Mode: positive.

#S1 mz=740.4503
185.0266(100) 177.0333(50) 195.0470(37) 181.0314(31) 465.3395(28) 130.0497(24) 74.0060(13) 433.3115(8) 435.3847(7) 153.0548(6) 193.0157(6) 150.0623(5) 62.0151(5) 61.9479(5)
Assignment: Small ions: 153.0548 C8H9O3+, 130.0497 C5H8NO3+. RT 495 s.

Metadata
Source: Homo sapiens
Mass spectrometer: Q Exactive
Method: C18 positive mode Q Exactive
Extract: methanol-water (4:1)
Sampling clock time: 5:20
Time: Visit1
Clinical group: sleep deprivation
Material: blood plasma
Title: ONR Primary - Human-Plasma
Tags: GNPS, metabolomics, sleep, humans
Repository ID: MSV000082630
